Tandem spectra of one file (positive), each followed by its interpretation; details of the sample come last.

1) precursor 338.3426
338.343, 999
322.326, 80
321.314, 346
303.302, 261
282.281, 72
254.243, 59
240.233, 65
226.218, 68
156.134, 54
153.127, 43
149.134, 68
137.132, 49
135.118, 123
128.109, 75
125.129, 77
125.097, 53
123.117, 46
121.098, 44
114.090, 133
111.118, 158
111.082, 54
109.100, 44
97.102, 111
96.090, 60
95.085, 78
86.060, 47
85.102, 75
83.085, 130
Likely the lipid FA 22:1 amide (C22H43NO, [M+H]+). Retention time: 7.8 min.
Annotated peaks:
  83.085 C6H11+
  85.102 C6H13+
  86.060 C4H8NO+
  95.085 C7H11+
  97.102 C7H13+
  111.118 C8H15+
  114.090 C6H12NO+
  123.117 C9H15+
  137.132 C10H17+
  153.127 C10H17O+
  303.302 C22H39+
  321.314 C22H41O+
  338.343 C22H44NO+ (precursor)

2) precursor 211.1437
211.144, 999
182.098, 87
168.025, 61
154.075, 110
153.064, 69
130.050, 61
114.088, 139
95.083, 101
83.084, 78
Ion formula C11H19N2O2+; adduct and structure open. A better scan would help confirm this. Retention time: 7.6 min.

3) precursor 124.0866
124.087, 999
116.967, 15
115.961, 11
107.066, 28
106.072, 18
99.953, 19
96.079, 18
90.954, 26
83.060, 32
Ion formula C6H10N3+; adduct and structure open. Retention time: 7.8 min.

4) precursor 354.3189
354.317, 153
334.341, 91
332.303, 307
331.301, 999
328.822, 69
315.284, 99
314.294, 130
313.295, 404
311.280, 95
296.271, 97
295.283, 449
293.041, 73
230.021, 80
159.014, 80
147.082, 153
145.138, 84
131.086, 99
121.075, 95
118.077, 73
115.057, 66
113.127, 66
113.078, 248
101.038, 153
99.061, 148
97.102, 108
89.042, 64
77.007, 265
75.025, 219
Low-mass fragments fit 121.075 C7H9N2+, 101.038 C8H5+, 97.102 C7H13+. Retention time: 7.2 min.

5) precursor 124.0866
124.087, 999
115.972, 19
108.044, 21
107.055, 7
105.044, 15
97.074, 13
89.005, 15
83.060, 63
Ion formula C6H10N3+; adduct and structure open. Retention time: 8.0 min.

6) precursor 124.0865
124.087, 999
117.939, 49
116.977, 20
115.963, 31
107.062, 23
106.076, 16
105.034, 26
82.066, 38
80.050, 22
C6H10N3+; most likely C6H9N3 as [M+H]+. No structure assigned. Retention time: 8.0 min.

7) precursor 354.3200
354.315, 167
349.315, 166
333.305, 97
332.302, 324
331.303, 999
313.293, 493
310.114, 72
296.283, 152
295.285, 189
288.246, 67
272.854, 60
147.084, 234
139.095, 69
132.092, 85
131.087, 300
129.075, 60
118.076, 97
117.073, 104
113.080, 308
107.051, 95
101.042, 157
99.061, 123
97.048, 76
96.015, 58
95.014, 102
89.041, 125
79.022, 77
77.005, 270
Low-mass fragments fit 95.014 C5H3O2+. Retention time: 7.2 min.

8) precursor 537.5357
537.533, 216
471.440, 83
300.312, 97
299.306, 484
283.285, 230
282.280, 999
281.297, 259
Tentatively N-[2-(hexadecanoylamino)ethyl]hexadecanamide, CCCCCCCCCCCCCCCC(=O)NCCNC(=O)CCCCCCCCCCCCCCC or a related isomer (C34H68N2O2, [M+H]+). Retention time: 7.4 min.
Structure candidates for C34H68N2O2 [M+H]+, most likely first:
  N-[2-(hexadecanoylamino)ethyl]hexadecanamide, CCCCCCCCCCCCCCCC(=O)NCCNC(=O)CCCCCCCCCCCCCCC, p=0.65
  other, p=0.35
Annotated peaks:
  282.280 C18H36NO+
  299.306 C18H39N2O+
  537.533 C34H69N2O2+ (precursor)

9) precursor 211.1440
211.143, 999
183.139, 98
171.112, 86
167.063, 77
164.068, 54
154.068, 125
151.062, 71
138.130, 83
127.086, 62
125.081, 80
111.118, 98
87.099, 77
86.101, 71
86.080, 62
C11H19N2O2+; most likely C11H18N2O2 as [M+H]+. No structure assigned. Retention time: 7.7 min.

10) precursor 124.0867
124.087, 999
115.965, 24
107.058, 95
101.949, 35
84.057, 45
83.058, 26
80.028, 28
Tentative composition C6H10N3+. Retention time: 7.8 min.

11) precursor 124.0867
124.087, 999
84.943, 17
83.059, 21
Tentative composition C6H10N3+. A better scan would help confirm this. Retention time: 7.9 min.
Annotated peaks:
  83.059 C4H7N2+
  124.087 C6H10N3+ (precursor)

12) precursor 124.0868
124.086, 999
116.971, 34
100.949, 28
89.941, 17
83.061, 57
Ion formula C6H10N3+; adduct and structure open. Retention time: 8.0 min.

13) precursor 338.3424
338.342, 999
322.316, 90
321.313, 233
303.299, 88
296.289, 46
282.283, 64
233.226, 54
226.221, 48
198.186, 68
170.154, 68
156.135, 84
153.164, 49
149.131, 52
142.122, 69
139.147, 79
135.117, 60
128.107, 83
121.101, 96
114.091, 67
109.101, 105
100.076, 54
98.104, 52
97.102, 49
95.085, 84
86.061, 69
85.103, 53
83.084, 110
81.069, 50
A weak lead: FA 22:1 amide, C22H43NO, [M+H]+. Retention time: 7.8 min.
Annotated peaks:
  81.069 C6H9+
  86.061 C4H8NO+
  95.085 C7H11+
  100.076 C5H10NO+
  109.101 C8H13+
  114.091 C6H12NO+
  121.101 C9H13+
  128.107 C7H14NO+
  135.117 C10H15+
  139.147 C10H19+
  142.122 C8H16NO+
  153.164 C11H21+
  170.154 C10H20NO+
  198.186 C12H24NO+
  321.313 C22H41O+
  338.342 C22H44NO+ (precursor)

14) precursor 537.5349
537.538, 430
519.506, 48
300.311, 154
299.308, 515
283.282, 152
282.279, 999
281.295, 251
Tentatively N-[2-(hexadecanoylamino)ethyl]hexadecanamide, CCCCCCCCCCCCCCCC(=O)NCCNC(=O)CCCCCCCCCCCCCCC or a related isomer (C34H68N2O2, [M+H]+). A better scan would help confirm this. Retention time: 7.4 min.
Structure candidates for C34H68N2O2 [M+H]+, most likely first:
  N-[2-(hexadecanoylamino)ethyl]hexadecanamide, CCCCCCCCCCCCCCCC(=O)NCCNC(=O)CCCCCCCCCCCCCCC, p=0.63
  other, p=0.37
Annotated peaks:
  281.295 C18H37N2+
  282.279 C18H36NO+
  537.538 C34H69N2O2+ (precursor)

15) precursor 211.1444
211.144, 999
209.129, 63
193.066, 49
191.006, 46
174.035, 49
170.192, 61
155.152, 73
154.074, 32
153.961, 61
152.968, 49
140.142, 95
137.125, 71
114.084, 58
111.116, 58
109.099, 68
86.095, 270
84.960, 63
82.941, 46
Tentative composition C11H19N2O2+. Retention time: 7.6 min.

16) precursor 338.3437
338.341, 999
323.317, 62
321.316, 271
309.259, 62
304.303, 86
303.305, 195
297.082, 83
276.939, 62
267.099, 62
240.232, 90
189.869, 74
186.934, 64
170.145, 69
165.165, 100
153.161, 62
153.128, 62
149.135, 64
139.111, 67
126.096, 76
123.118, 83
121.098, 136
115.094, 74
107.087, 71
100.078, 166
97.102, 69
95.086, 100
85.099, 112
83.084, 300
A weak lead: FA 22:1 amide, C22H43NO, [M+H]+. Retention time: 7.8 min.

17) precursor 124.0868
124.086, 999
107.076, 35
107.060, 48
C6H10N3+; most likely C6H9N3 as [M+H]+. No structure assigned. A better scan would help confirm this. Retention time: 7.9 min.
Structure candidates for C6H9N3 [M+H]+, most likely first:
  2-amino-4,6-dimethylpyrimidine, Cc1cc(C)nc(N)n1, p=0.35
  benzene-1,3,5-triamine, Nc1cc(N)cc(N)c1, p=0.10
  benzene-1,2,4-triamine, Nc1ccc(N)c(N)c1, p=0.05
  other, p=0.50
Annotated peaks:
  107.060 C6H7N2+
  124.086 C6H10N3+ (precursor)

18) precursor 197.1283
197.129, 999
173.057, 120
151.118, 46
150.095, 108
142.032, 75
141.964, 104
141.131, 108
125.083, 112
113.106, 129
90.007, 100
Tentative composition C10H17N2O2+. Retention time: 7.7 min.

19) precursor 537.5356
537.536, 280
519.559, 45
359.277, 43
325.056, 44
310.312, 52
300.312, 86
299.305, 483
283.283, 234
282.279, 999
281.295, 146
Tentatively N-[2-(hexadecanoylamino)ethyl]hexadecanamide, CCCCCCCCCCCCCCCC(=O)NCCNC(=O)CCCCCCCCCCCCCCC or a related isomer (C34H68N2O2, [M+H]+). A better scan would help confirm this. Retention time: 7.4 min.
Structure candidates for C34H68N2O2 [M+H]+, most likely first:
  N-[2-(hexadecanoylamino)ethyl]hexadecanamide, CCCCCCCCCCCCCCCC(=O)NCCNC(=O)CCCCCCCCCCCCCCC, p=0.63
  other, p=0.37
Annotated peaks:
  281.295 C18H37N2+
  282.279 C18H36NO+
  299.305 C18H39N2O+
  537.536 C34H69N2O2+ (precursor)

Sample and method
Instrument: maXis
Method: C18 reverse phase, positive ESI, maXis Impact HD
Run type: blank
Study: HMP cultures full set
Keywords: bacteria, cultures, gut
